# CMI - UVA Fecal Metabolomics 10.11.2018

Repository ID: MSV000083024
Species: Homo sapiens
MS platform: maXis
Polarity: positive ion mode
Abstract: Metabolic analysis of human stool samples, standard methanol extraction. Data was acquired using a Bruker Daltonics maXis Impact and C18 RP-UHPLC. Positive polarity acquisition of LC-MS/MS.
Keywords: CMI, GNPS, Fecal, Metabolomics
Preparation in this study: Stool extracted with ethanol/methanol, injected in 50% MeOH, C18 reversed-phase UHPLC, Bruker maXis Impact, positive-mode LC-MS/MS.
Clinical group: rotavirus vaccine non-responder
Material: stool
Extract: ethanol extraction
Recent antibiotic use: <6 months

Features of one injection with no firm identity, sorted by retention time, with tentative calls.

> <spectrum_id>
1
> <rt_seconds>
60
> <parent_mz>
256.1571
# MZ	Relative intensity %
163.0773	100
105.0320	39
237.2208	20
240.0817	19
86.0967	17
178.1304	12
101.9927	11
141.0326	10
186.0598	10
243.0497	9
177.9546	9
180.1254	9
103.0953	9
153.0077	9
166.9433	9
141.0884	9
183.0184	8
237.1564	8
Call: Low-mass fragments fit 86.0967 C5H12N+.

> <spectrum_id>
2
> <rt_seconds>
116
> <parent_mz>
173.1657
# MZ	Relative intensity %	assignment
156.1385	100	C9H18NO+ (NH3 lost)
173.1665	90	precursor
84.9593	44
114.0911	19	C6H12NO+ (C3H9N lost)
119.0875	12
148.9585	10
139.0307	9
124.1084	9
155.0033	9
83.0196	8
150.0342	8
84.0168	8
89.0904	8
128.9959	8
86.0948	8
159.0394	8
102.9679	8
109.0985	8
Call: C9H21N2O+; most likely C9H20N2O as [M+H]+. No structure assigned.

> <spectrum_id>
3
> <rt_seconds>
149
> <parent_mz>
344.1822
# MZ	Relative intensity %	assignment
116.0702	100	C5H10NO2+
229.1203	55
163.0763	41	C10H11O2+
201.1238	35	C9H17N2O3+
148.1114	21	C10H14N+
342.1969	20
105.0327	19
227.1039	19	C10H15N2O4+
102.0568	15
84.0807	14	C5H10N+
84.0446	11	C4H6NO+
117.0734	8
86.0975	8	C5H12N+
329.1734	7
293.1497	7
138.0934	7
161.0926	6	C6H13N2O3+
228.1083	6
Call: C15H26N3O6+; most likely C15H25N3O6 as [M+H]+. No structure assigned. Likely class: Carboxylic acids and derivatives.
Candidates for C15H25N3O6 [M+H]+, with the chance of each: Asp-Ile-Pro, CCC(C)C(NC(=O)C(N)CC(=O)O)C(=O)N1CCCC1C(=O)O: 0.14; Asp-Leu-Pro, CC(C)CC(NC(=O)C(N)CC(=O)O)C(=O)N1CCCC1C(=O)O: 0.13; Glu-Val-Pro, CC(C)C(NC(=O)C(N)CCC(=O)O)C(=O)N1CCCC1C(=O)O: 0.11; Val-Glu-Pro, CC(C)C(N)C(=O)NC(CCC(=O)O)C(=O)N1CCCC1C(=O)O: 0.07; other: 0.55

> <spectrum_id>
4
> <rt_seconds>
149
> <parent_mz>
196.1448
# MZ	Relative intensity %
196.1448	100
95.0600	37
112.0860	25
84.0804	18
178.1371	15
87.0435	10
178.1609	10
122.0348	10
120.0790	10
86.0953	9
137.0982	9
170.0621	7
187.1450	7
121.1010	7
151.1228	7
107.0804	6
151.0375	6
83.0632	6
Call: Tentative composition C10H18N3O+.

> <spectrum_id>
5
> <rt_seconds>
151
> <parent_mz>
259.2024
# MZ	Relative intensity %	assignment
128.0701	100	C6H10NO2+
86.0949	60
242.1761	35	C13H24NO3+ (NH3 lost)
259.2029	30	precursor
84.0807	26	C5H10N+
197.1327	26
116.0700	21	C5H10NO2+
129.0736	19
242.1358	17
139.1142	16
103.1233	14	C5H15N2+
189.1243	13	C8H17N2O3+ (C5H10 lost)
98.0959	13	C6H12N+
150.0977	12
255.1466	12
214.1435	12	C11H20NO3+ (C2H7N lost)
84.0439	11	C4H6NO+
114.0559	10	C5H8NO2+
Call: C13H27N2O3+; most likely C13H26N2O3 as [M+H]+. No structure assigned.

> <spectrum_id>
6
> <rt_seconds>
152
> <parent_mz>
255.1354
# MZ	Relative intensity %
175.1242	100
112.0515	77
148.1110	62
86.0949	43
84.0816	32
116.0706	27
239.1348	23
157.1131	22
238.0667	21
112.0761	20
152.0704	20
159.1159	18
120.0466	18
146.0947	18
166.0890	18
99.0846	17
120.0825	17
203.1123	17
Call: Ion formula C12H19N2O4+; adduct and structure open. This scan alone may not settle the call.

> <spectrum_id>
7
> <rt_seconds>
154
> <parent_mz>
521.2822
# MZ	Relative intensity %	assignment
437.2409	100
230.1392	89	C11H20NO4+
467.2515	88	C22H35N4O7+ (3 H2O lost)
212.1286	47	C11H18NO3+
164.1078	44	C10H14NO+
194.1179	44	C11H16NO2+
449.2414	38	C22H33N4O6+ (H8O4 lost)
335.1985	34
86.0960	25	C5H12N+
468.2537	22
305.1872	21
438.2427	19
277.1915	17	C16H25N2O2+
307.2048	15	C20H25N3+•
317.1852	14
325.2137	14	C17H29N2O4+
248.1512	14
371.2224	13	C21H29N3O3+•
Call: C22H41N4O10+; most likely C22H40N4O10 as [M+H]+. No structure assigned. Likely class: Carboxylic acids and derivatives.

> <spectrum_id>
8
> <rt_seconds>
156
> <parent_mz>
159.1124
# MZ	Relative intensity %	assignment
84.0804	100	C5H10N+ (C2H5NO2 lost)
141.0910	82
97.0646	61	C6H9O+ (CH6N2O lost)
142.0872	35	C7H12NO2+ (NH3 lost)
98.0962	22	C6H12N+ (CH3NO2 lost)
144.0800	19
159.1131	19	precursor
99.0799	13	C6H11O+ (CH4N2O lost)
123.0799	10
81.0698	7	C6H9+ (CH6N2O2 lost)
85.0641	7	C5H9O+ (C2H6N2O lost)
86.0966	6	C5H12N+ (C2H3NO2 lost)
114.0898	6
76.0384	5
143.0910	5
120.1086	5
95.0867	4
99.0967	4
Call: Tentative composition C7H15N2O2+.

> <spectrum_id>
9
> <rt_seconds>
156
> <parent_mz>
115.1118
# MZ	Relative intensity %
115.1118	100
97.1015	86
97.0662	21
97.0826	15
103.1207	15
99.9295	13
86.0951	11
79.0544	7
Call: Neutral losses: H2O to 97.1015. Low-mass fragments fit 97.1015 C7H13+.

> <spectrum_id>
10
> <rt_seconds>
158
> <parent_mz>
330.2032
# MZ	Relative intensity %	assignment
149.0607	100	C9H9O2+
187.1454	86
116.0706	69	C5H10NO2+
86.0967	56	C5H12N+
215.1415	31	C13H17N3+•
229.1540	20
185.1673	15
148.1122	13	C10H14N+
105.0334	11	C7H5O+
84.0801	9	C5H10N+
142.1230	9	C8H16NO+
120.0787	8
293.1919	8
132.1011	7
328.2316	7
150.0634	7
314.2006	6
197.1290	6	C10H17N2O2+
Call: C15H28N3O5+; most likely C15H27N3O5 as [M+H]+. No structure assigned. Likely class: Carboxylic acids and derivatives.
Candidates for C15H27N3O5 [M+H]+, with the chance of each: Ile-Thr-Pro, CCC(C)C(N)C(=O)NC(C(=O)N1CCCC1C(=O)O)C(C)O: 0.14; Thr-Ile-Pro, CCC(C)C(NC(=O)C(N)C(C)O)C(=O)N1CCCC1C(=O)O: 0.13; Thr-Leu-Pro, CC(C)CC(NC(=O)C(N)C(C)O)C(=O)N1CCCC1C(=O)O: 0.11; Leu-Thr-Pro, CC(C)CC(N)C(=O)NC(C(=O)N1CCCC1C(=O)O)C(C)O: 0.09; other: 0.53

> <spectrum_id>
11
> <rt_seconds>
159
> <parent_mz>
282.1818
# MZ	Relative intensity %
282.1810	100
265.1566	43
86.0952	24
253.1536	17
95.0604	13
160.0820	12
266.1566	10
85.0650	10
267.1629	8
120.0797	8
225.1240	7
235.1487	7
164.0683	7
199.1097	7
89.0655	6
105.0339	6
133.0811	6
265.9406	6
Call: Tentative composition C14H24N3O3+.

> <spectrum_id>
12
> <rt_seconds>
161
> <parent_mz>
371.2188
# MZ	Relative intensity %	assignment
323.1969	100	C17H27N2O4+ (CH4O2 lost)
371.2211	44	precursor
212.1299	25
164.1067	18	C10H14NO+
324.2031	15
353.2062	11	C18H29N2O5+ (H2O lost)
122.0593	9	C7H8NO+
81.0331	9	C5H5O+
168.1017	9	C9H14NO2+
325.2108	8
156.0646	8
194.1165	8
196.1327	7	C11H18NO2+
108.0454	7	C6H6NO+
97.0287	6	C5H5O2+
138.0546	6	C7H8NO2+
84.0804	6	C5H10N+
215.1408	6
Call: Tentative composition C18H31N2O6+.

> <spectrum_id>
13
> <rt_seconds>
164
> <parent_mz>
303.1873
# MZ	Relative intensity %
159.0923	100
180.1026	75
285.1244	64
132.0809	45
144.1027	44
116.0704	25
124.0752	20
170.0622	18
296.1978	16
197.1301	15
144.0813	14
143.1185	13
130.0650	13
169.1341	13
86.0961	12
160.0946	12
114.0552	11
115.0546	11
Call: Low-mass fragments fit 169.1341 C9H17N2O+, 159.0923 C10H11N2+, 144.1027 C7H14NO2+, 144.0813 C10H10N+, 143.1185 C7H15N2O+, 132.0809 C9H10N+, 130.0650 C9H8N+, 115.0546 C9H7+, 86.0961 C5H12N+.

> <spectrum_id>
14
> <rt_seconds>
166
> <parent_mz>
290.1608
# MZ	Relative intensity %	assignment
176.0562	100	C6H10NO5+
130.0504	94	C5H8NO3+
132.0290	31	C4H6NO4+
84.0433	24
290.1574	24	precursor
86.0216	22
86.0954	15
172.0646	12
126.0544	12	C6H8NO2+
188.0907	11
97.0642	11	C6H9O+
176.0902	11
134.0989	10
84.0787	9
204.1114	9
83.0488	9	C5H7O+
147.0952	9
189.1238	9
Call: Tentative composition C13H24NO6+. Likely class: Carboxylic acids and derivatives.
Candidates for C13H23NO6 [M+H]+, with the chance of each: 2-[(3-hydroxy-3-methylheptanoyl)amino]pentanedioic acid, CCCCC(C)(O)CC(=O)NC(CCC(=O)O)C(=O)O: 0.06; 2-(3-hydroxyoctanoylamino)pentanedioic acid, CCCCCC(O)CC(=O)NC(CCC(=O)O)C(=O)O (in silico): 0.04; other: 0.90

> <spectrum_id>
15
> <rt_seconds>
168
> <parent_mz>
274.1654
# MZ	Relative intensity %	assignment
160.0615	100	C6H10NO4+
114.0546	99	C5H8NO2+
142.0486	56
174.0754	39	C7H12NO4+
86.0961	26	C5H12N+
86.0590	25
87.0429	24
274.1631	22	precursor
85.0273	22
241.1404	19
81.0686	17
120.0826	15
228.1607	15	C12H22NO3+ (CH2O2 lost)
161.0707	15
93.0714	15
84.0800	13	C5H10N+
184.1223	13
229.1609	13
Call: C13H24NO5+; most likely C13H23NO5 as [M+H]+. No structure assigned.

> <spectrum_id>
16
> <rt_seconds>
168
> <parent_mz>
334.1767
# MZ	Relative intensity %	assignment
149.0603	100	C9H9O2+
221.0913	95
86.0963	54	C5H12N+
175.0871	50	C10H11N2O+
130.0658	44	C9H8N+
158.0588	25
105.0334	24	C7H5O+
203.0812	22	C11H11N2O2+
132.0446	20	C8H6NO+
222.0971	15
157.0741	9
173.1309	8
81.0687	8
334.1793	7	precursor
316.1738	7
176.0894	7
204.0673	7
150.0640	6
Call: C17H24N3O4+; most likely C17H23N3O4 as [M+H]+. No structure assigned. This scan alone may not settle the call.

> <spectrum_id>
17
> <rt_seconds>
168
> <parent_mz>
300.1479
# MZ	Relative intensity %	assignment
227.0589	100	C10H12ClN2O2+ from *CCNC(=O)c1cc(Cl)c(N)cc1OC
184.0157	46	C8H7ClNO2+ from *C(=O)c1cc(Cl)c(N)cc1OC
300.1484	28	precursor
143.1180	16	C7H15N2O+ from *C(=O)NCCN(CC)CC
229.0559	15
86.0952	13
187.1103	10	C11H13N3+•
183.0315	10	C8H8ClN2O+
171.1107	9
186.0137	9
228.0636	8
298.1743	7
97.0301	6
185.0238	6
140.9997	6
132.1010	5
89.0238	5
97.1016	5	C7H13+
Call: [M+H]+ of C14H22ClN3O2, probably Metoclopramide, CCN(CC)CCNC(=O)c1cc(Cl)c(N)cc1OC. Likely class: Benzene and substituted derivatives.
Candidates for C14H22ClN3O2 [M+H]+, with the chance of each: Metoclopramide, CCN(CC)CCNC(=O)c1cc(Cl)c(N)cc1OC: 0.84; other: 0.16

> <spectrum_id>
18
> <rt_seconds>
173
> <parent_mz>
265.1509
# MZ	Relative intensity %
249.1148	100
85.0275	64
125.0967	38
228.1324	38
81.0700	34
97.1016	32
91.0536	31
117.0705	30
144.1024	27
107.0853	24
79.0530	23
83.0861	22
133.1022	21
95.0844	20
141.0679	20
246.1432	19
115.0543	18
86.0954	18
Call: Low-mass fragments fit 144.1024 C7H14NO2+, 125.0967 C8H13O+, 107.0853 C8H11+, 97.1016 C7H13+, 83.0861 C6H11+, 81.0700 C6H9+.

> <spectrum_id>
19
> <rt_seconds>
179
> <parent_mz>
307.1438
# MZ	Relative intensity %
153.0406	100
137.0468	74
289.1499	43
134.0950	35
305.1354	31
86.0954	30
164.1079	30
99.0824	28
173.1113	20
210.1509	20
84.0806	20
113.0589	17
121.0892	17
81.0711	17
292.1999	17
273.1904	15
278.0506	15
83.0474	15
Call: Low-mass fragments fit 164.1079 C10H14NO+, 84.0806 C5H10N+.

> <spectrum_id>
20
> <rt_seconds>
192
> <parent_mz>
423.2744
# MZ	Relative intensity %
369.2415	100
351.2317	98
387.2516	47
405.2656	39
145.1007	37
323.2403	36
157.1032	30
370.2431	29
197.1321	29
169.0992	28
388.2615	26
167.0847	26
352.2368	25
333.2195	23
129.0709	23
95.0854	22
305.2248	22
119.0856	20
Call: Ion formula C24H39O6+; adduct and structure open.

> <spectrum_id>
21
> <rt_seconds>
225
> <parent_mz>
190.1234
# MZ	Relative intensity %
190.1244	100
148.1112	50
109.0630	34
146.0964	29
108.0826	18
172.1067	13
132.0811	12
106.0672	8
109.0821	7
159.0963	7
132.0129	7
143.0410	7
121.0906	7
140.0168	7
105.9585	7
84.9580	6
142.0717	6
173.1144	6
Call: Tentative composition C12H16NO+.

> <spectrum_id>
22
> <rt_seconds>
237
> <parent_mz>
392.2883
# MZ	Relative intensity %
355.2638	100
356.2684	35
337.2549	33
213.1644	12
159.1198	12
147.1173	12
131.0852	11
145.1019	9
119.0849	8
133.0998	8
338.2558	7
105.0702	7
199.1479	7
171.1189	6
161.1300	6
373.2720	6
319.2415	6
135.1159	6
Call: Ion formula C24H39O4+; adduct and structure open. What was isolated is the M+1 isotope of that ion.

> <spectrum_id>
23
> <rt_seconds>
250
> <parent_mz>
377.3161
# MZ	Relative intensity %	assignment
377.3181	100	precursor
360.2912	62	C23H38NO2+ (NH3 lost)
294.2421	26	C18H32NO2+ (C5H9N lost)
361.2896	14
148.1124	12	C10H14N+
149.0601	11	C9H9O2+
84.0797	10
164.1464	6
276.2020	6
152.1425	6
162.1257	5
276.2344	5
292.2272	5	C18H30NO2+ (C5H11N lost)
86.0968	5	C5H12N+
80.0492	4	C5H6N+
218.1825	4
181.1219	4	C11H17O2+
160.1107	4
Call: Tentative composition C23H41N2O2+.

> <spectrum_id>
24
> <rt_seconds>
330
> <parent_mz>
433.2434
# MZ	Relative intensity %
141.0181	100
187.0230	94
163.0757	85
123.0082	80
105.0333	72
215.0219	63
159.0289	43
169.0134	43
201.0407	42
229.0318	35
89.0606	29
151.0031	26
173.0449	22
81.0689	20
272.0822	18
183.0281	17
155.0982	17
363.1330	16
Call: Unassigned.

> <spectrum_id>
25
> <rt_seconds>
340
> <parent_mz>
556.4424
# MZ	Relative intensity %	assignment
89.0592	100	C4H9O2+
133.0857	95	C6H13O3+
177.1138	64
539.4160	56	C28H59O9+ (NH3 lost)
85.1006	40	C6H13+
371.2327	36
556.4426	33	precursor
221.1394	28	C10H21O5+
121.0646	21	C8H9O+
87.0441	21	C4H7O2+
540.4164	15
169.1958	14	C12H25+
301.2721	14
553.3362	13
247.2091	12
117.0913	12	C6H13O2+
124.0841	12
291.2329	11	C19H31O2+
Call: Tentatively Octaethylene glycol monododecyl ether, CCCCCCCCCCCCOCCOCCOCCOCCOCCOCCOCCOCCO or a related isomer (C28H58O9, [M+NH4]+). Likely class: Organooxygen compounds.
Candidates for C28H58O9 [M+NH4]+, with the chance of each: Octaethylene glycol monododecyl ether, CCCCCCCCCCCCOCCOCCOCCOCCOCCOCCOCCOCCO: 0.54; other: 0.46
